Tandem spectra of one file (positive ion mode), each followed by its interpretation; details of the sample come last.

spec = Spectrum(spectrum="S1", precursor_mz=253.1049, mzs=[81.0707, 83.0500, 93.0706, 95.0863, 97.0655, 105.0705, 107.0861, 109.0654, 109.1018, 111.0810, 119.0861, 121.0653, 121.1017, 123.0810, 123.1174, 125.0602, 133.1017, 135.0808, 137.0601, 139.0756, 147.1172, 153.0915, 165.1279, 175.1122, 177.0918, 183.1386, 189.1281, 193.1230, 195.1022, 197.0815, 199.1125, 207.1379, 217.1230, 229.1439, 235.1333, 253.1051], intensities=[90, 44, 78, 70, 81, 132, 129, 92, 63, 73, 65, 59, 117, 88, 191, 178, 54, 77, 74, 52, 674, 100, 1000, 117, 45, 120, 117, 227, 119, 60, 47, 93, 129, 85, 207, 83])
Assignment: C11H18NaO5+; most likely C11H18O5 as [M+Na]+. No structure assigned. This scan alone may not settle the call. Estimated probability 0.77. Elutes at 11.7 min.
Peak formulas, by exact mass: m/z 81.0707 C6H9+; m/z 83.0500 C5H7O+; m/z 93.0706 C7H9+; m/z 95.0863 C7H11+; m/z 97.0655 C6H9O+; m/z 105.0705 C8H9+; m/z 107.0861 C8H11+; m/z 109.0654 C7H9O+; m/z 109.1018 C8H13+; m/z 111.0810 C7H11O+; m/z 119.0861 C9H11+; m/z 121.0653 C8H9O+; m/z 121.1017 C9H13+; m/z 123.0810 C8H11O+; m/z 123.1174 C9H15+; m/z 125.0602 C7H9O2+; m/z 133.1017 C10H13+; m/z 135.0808 C9H11O+; m/z 137.0601 C8H9O2+; m/z 139.0756 C8H11O2+; m/z 153.0915 C9H13O2+; m/z 177.0918 C11H13O2+; m/z 195.1022 C11H15O3+; m/z 197.0815 C10H13O4+; m/z 253.1051 precursor

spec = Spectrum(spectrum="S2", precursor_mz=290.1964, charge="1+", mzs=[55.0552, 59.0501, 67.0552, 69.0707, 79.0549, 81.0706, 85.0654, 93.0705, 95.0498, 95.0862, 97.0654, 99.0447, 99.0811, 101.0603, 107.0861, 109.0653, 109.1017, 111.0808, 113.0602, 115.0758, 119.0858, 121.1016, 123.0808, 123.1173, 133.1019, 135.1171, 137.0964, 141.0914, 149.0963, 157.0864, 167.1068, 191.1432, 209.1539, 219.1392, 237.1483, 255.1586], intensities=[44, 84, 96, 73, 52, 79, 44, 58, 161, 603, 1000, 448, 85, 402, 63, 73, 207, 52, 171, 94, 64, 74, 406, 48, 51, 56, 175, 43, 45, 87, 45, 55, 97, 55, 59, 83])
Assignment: C14H28NO5+; most likely C14H24O5 as [M+NH4]+. No structure assigned. This scan alone may not settle the call. Estimated probability 0.90. Elutes at 11.8 min.
Peak formulas, by exact mass: m/z 55.0552 C4H7+; m/z 59.0501 C3H7O+; m/z 67.0552 C5H7+; m/z 69.0707 C5H9+; m/z 79.0549 C6H7+; m/z 81.0706 C6H9+; m/z 85.0654 C5H9O+; m/z 93.0705 C7H9+; m/z 95.0498 C6H7O+; m/z 95.0862 C7H11+; m/z 97.0654 C6H9O+; m/z 99.0447 C5H7O2+; m/z 99.0811 C6H11O+; m/z 101.0603 C5H9O2+; m/z 107.0861 C8H11+; m/z 109.0653 C7H9O+; m/z 109.1017 C8H13+; m/z 111.0808 C7H11O+; m/z 113.0602 C6H9O2+; m/z 115.0758 C6H11O2+; m/z 119.0858 C9H11+; m/z 121.1016 C9H13+; m/z 123.0808 C8H11O+; m/z 123.1173 C9H15+; m/z 133.1019 C10H13+; m/z 135.1171 C10H15+; m/z 137.0964 C9H13O+; m/z 141.0914 C8H13O2+; m/z 149.0963 C10H13O+; m/z 157.0864 C8H13O3+; m/z 191.1432 C13H19O+; m/z 209.1539 C13H21O2+; m/z 219.1392 C14H19O2+

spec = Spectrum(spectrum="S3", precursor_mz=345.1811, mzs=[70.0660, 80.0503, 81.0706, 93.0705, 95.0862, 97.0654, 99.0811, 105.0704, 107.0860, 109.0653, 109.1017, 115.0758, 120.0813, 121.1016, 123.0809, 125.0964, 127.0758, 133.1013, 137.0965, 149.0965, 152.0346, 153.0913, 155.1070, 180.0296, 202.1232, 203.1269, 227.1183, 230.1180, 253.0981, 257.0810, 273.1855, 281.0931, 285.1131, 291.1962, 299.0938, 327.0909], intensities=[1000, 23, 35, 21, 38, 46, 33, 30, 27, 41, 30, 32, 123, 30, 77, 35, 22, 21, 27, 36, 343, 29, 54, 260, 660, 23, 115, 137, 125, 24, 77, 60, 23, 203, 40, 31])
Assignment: C19H25N2O4+; most likely C19H24N2O4 as [M+H]+. No structure assigned. Estimated probability 0.90. Elutes at 11.9 min.
Peak formulas, by exact mass: m/z 70.0660 C4H8N+; m/z 97.0654 C6H9O+; m/z 109.0653 C7H9O+; m/z 120.0813 C8H10N+; m/z 123.0809 C8H11O+; m/z 152.0346 C7H6NO3+; m/z 155.1070 C9H15O2+; m/z 180.0296 C8H6NO4+; m/z 202.1232 C13H16NO+; m/z 227.1183 C14H15N2O+; m/z 230.1180 C14H16NO2+; m/z 273.1855 C18H25O2+

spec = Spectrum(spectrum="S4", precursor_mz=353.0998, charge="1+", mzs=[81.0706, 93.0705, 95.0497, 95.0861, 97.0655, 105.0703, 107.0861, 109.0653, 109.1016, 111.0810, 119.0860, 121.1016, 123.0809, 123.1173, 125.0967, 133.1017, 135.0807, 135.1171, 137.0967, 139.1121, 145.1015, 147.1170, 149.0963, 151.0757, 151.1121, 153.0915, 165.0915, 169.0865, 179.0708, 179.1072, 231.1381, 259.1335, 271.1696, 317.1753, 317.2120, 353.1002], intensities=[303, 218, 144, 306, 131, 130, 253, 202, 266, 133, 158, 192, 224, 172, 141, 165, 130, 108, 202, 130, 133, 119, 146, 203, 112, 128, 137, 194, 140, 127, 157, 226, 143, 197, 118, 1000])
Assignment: Tentative composition C18H18NaO6+. Estimated probability 0.69. Elutes at 12.0 min.
Peak formulas, by exact mass: m/z 81.0706 C6H9+; m/z 93.0705 C7H9+; m/z 95.0497 C6H7O+; m/z 95.0861 C7H11+; m/z 97.0655 C6H9O+; m/z 105.0703 C8H9+; m/z 107.0861 C8H11+; m/z 109.0653 C7H9O+; m/z 109.1016 C8H13+; m/z 111.0810 C7H11O+; m/z 119.0860 C9H11+; m/z 121.1016 C9H13+; m/z 123.0809 C8H11O+; m/z 125.0967 C8H13O+; m/z 133.1017 C10H13+; m/z 135.0807 C9H11O+; m/z 135.1171 C10H15+; m/z 137.0967 C9H13O+; m/z 145.1015 C11H13+; m/z 147.1170 C11H15+; m/z 149.0963 C10H13O+; m/z 151.0757 C9H11O2+; m/z 151.1121 C10H15O+; m/z 153.0915 C9H13O2+; m/z 165.0915 C10H13O2+; m/z 169.0865 C9H13O3+; m/z 179.0708 C10H11O3+; m/z 179.1072 C11H15O2+; m/z 353.1002 precursor

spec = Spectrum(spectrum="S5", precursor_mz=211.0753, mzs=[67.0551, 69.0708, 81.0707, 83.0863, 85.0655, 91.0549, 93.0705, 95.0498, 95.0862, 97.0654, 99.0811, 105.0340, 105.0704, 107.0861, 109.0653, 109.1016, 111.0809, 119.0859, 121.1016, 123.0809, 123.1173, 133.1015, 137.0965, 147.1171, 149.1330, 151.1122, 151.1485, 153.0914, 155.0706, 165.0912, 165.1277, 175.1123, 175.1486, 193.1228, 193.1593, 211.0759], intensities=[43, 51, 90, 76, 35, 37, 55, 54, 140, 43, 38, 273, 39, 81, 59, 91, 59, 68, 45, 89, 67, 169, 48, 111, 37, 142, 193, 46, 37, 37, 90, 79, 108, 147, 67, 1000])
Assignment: C14H11O2+; most likely C14H10O2 as [M+H]+. No structure assigned. Elutes at 12.0 min.

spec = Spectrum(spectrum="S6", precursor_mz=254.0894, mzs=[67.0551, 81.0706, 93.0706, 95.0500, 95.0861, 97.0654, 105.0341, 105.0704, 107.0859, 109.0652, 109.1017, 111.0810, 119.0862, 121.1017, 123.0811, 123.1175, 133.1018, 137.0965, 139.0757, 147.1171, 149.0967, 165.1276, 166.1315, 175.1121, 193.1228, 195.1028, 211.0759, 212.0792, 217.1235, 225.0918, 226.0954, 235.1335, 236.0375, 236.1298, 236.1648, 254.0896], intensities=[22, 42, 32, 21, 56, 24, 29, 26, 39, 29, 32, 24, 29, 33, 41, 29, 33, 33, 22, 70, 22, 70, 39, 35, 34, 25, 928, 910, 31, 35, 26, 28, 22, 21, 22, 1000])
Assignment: Losses from the precursor: C2H2O to 212.0792. Fragments with one fitting formula: 95.0861 C7H11+. Elutes at 12.0 min.

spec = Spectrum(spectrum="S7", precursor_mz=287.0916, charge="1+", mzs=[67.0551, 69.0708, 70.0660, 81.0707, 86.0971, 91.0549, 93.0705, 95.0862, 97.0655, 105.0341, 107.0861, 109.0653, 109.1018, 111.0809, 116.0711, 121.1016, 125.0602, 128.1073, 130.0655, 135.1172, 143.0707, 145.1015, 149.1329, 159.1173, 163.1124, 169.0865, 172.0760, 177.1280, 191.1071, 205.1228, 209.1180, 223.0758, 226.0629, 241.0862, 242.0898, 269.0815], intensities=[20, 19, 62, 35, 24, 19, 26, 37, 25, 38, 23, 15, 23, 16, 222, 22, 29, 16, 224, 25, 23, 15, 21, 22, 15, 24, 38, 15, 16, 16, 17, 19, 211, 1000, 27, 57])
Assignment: C16H15O5+; most likely C16H14O5 as [M+H]+. No structure assigned. Estimated probability 0.88. Elutes at 12.0 min.
Peak formulas, by exact mass: m/z 226.0629 C14H10O3+•; m/z 241.0862 C15H13O3+; m/z 269.0815 C16H13O4+

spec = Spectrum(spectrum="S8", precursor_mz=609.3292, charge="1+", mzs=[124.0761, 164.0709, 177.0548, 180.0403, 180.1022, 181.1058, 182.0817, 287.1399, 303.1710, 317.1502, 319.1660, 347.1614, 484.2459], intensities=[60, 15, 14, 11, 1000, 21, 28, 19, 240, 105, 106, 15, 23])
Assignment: Tentative composition C33H45N4O7+. Likely class: Tetrapyrroles and derivatives. Estimated probability 0.87. Elutes at 12.1 min.
Peak formulas, by exact mass: m/z 124.0761 C7H10NO+; m/z 180.1022 C10H14NO2+; m/z 303.1710 C17H23N2O3+; m/z 317.1502 C17H21N2O4+; m/z 319.1660 C17H23N2O4+

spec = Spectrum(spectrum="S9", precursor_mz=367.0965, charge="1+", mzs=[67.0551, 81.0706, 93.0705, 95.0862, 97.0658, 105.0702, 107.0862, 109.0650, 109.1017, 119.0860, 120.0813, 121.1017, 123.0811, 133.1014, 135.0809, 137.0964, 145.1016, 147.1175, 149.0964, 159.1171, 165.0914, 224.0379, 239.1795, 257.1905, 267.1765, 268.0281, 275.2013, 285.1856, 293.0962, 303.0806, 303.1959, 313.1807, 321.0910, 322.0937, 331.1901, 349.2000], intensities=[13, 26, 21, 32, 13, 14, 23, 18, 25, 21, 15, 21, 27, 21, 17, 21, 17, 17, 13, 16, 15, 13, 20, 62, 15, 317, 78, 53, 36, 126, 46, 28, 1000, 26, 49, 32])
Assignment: C16H19N2O6S+; most likely C16H18N2O6S as [M+H]+. No structure assigned. Likely class: Carboxylic acids and derivatives. Estimated probability 0.89. Elutes at 12.2 min.
Peak formulas, by exact mass: m/z 268.0281 C11H10NO5S+; m/z 303.0806 C15H15N2O3S+; m/z 321.0910 C15H17N2O4S+

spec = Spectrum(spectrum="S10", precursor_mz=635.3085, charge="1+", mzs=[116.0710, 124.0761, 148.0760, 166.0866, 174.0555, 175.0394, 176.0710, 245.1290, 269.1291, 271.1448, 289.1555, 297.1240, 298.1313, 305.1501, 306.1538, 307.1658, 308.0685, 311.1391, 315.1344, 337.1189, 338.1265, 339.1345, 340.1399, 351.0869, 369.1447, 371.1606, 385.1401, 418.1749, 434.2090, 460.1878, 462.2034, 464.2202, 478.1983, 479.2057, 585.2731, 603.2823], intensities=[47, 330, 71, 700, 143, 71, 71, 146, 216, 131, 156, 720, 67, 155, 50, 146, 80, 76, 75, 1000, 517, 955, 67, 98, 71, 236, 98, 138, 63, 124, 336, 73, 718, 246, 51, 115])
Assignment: C34H43N4O8+; most likely C34H42N4O8 as [M+H]+. No structure assigned. Estimated probability 0.82. Elutes at 12.2 min.
Peak formulas, by exact mass: m/z 116.0710 C5H10NO2+; m/z 124.0761 C7H10NO+; m/z 148.0760 C9H10NO+; m/z 166.0866 C9H12NO2+; m/z 174.0555 C10H8NO2+; m/z 175.0394 C10H7O3+; m/z 176.0710 C10H10NO2+; m/z 245.1290 C14H17N2O2+; m/z 269.1291 C16H17N2O2+; m/z 271.1448 C16H19N2O2+; m/z 289.1555 C16H21N2O3+; m/z 297.1240 C17H17N2O3+; m/z 298.1313 C14H20NO6+; m/z 305.1501 C16H21N2O4+; m/z 307.1658 C16H23N2O4+; m/z 308.0685 C16H10N3O4+; m/z 311.1391 C18H19N2O3+; m/z 315.1344 C17H19N2O4+; m/z 337.1189 C19H17N2O4+; m/z 338.1265 C16H20NO7+; m/z 339.1345 C19H19N2O4+; m/z 351.0869 C20H15O6+; m/z 369.1447 C20H21N2O5+; m/z 371.1606 C20H23N2O5+; m/z 385.1401 C20H21N2O6+; m/z 418.1749 C21H26N2O7+•; m/z 434.2090 C25H28N3O4+; m/z 460.1878 C26H26N3O5+; m/z 462.2034 C26H28N3O5+; m/z 464.2202 C26H30N3O5+; m/z 478.1983 C26H28N3O6+; m/z 479.2057 C26H29N3O6+•; m/z 585.2731 C33H37N4O6+; m/z 603.2823 C33H39N4O7+
Candidates for C34H42N4O8 [M+H]+, with the chance of each: 12% CCC1=C(C)C(Cc2[nH]c(C3c4[nH]c(CC5NC(=O)C(C)=C5CCO)c(C)c4C(=O)C3C(=O)OC)c(CCC(=O)O)c2C)NC1=O (in silico); 88% other

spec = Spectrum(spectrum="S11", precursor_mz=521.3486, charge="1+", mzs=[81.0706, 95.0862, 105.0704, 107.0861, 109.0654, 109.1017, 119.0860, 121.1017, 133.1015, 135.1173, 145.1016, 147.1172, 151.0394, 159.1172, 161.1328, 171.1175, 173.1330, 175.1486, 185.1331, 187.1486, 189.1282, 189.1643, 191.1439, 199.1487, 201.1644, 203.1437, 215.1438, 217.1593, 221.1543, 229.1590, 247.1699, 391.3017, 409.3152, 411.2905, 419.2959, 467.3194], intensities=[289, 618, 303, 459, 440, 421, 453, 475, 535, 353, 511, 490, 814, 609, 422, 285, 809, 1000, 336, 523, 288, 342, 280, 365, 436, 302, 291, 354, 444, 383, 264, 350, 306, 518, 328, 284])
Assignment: Losses from the precursor: 3 H2O to 467.3194. Fragments with one fitting formula: 173.1330 C13H17+, 171.1175 C13H15+, 161.1328 C12H17+, 159.1172 C12H15+, 147.1172 C11H15+, 145.1016 C11H13+, 135.1173 C10H15+, 133.1015 C10H13+, 121.1017 C9H13+, 119.0860 C9H11+, 109.1017 C8H13+, 109.0654 C7H9O+, 107.0861 C8H11+, 105.0704 C8H9+, 95.0862 C7H11+, 81.0706 C6H9+. Elutes at 12.5 min.

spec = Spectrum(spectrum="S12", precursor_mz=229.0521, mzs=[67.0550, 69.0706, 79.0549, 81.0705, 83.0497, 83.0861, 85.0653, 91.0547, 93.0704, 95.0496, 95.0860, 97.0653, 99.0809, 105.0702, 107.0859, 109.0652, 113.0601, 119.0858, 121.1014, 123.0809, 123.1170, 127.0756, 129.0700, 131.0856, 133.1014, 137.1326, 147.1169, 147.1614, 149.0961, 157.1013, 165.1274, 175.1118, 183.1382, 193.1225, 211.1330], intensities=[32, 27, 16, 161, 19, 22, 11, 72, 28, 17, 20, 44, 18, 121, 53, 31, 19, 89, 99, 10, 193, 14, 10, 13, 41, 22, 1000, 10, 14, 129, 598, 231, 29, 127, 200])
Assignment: Fragments with one fitting formula: 121.1014 C9H13+, 119.0858 C9H11+, 107.0859 C8H11+, 105.0702 C8H9+, 91.0547 C7H7+, 81.0705 C6H9+. Elutes at 12.6 min.

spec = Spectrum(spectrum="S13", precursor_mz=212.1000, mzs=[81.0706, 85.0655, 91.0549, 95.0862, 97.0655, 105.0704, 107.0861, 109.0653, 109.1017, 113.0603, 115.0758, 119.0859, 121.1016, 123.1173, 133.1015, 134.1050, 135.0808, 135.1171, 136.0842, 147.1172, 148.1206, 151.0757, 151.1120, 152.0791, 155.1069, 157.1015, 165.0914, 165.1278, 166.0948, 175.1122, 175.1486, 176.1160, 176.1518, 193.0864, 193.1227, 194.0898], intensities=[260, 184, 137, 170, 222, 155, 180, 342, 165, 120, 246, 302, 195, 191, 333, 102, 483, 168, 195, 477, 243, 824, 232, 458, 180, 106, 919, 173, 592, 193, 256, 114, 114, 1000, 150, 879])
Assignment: C11H15O4+; most likely C11H14O4 as [M+H]+. No structure assigned. The selected precursor is its M+1 isotope peak. Estimated probability 0.85. Elutes at 12.6 min.

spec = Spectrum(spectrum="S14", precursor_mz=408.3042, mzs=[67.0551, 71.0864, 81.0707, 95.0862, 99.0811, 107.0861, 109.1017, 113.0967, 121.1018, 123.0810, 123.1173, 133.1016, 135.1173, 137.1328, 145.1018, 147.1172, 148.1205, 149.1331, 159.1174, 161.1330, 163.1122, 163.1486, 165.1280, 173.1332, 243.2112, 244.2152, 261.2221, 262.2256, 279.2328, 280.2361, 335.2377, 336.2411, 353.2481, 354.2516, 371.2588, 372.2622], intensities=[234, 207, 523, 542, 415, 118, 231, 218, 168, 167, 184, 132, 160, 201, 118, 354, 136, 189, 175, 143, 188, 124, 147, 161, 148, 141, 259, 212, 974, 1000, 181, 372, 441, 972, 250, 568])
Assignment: Fragments with one fitting formula: 173.1332 C13H17+, 163.1486 C12H19+, 161.1330 C12H17+, 159.1174 C12H15+, 149.1331 C11H17+, 147.1172 C11H15+, 145.1018 C11H13+, 137.1328 C10H17+, 135.1173 C10H15+, 133.1016 C10H13+, 123.1173 C9H15+, 123.0810 C8H11O+, 121.1018 C9H13+, 113.0967 C7H13O+, 109.1017 C8H13+, 107.0861 C8H11+, 99.0811 C6H11O+, 95.0862 C7H11+, 81.0707 C6H9+, 71.0864 C5H11+, 67.0551 C5H7+. Elutes at 12.7 min.

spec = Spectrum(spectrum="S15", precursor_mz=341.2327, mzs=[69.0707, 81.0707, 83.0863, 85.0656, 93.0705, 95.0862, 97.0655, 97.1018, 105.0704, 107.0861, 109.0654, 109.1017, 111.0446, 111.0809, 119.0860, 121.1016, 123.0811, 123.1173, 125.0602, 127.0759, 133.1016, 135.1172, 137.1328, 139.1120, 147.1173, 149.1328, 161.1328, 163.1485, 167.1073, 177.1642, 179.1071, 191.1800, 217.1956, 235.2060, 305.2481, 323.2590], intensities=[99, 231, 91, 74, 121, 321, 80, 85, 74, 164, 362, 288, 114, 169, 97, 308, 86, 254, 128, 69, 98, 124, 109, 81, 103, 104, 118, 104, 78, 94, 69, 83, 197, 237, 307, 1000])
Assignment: C19H33O5+; most likely C19H32O5 as [M+H]+. No structure assigned. Estimated probability 0.72. Elutes at 12.7 min.
Peak formulas, by exact mass: m/z 69.0707 C5H9+; m/z 81.0707 C6H9+; m/z 83.0863 C6H11+; m/z 85.0656 C5H9O+; m/z 93.0705 C7H9+; m/z 95.0862 C7H11+; m/z 97.0655 C6H9O+; m/z 97.1018 C7H13+; m/z 105.0704 C8H9+; m/z 107.0861 C8H11+; m/z 109.0654 C7H9O+; m/z 109.1017 C8H13+; m/z 111.0446 C6H7O2+; m/z 111.0809 C7H11O+; m/z 119.0860 C9H11+; m/z 121.1016 C9H13+; m/z 123.0811 C8H11O+; m/z 123.1173 C9H15+; m/z 125.0602 C7H9O2+; m/z 127.0759 C7H11O2+; m/z 133.1016 C10H13+; m/z 135.1172 C10H15+; m/z 137.1328 C10H17+; m/z 139.1120 C9H15O+; m/z 147.1173 C11H15+; m/z 149.1328 C11H17+; m/z 161.1328 C12H17+; m/z 163.1485 C12H19+; m/z 167.1073 C10H15O2+; m/z 177.1642 C13H21+; m/z 179.1071 C11H15O2+; m/z 191.1800 C14H23+; m/z 217.1956 C16H25+; m/z 235.2060 C16H27O+

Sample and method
Species: Mus musculus
Instrument: Q-Exactive
Study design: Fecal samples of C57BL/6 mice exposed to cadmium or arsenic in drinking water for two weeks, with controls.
Sample metadata: strain: C57BL/6; method: nanoLC Q-Exactive positive DDA; medium: drinking water; time: 2 weeks exposure; material: feces
Data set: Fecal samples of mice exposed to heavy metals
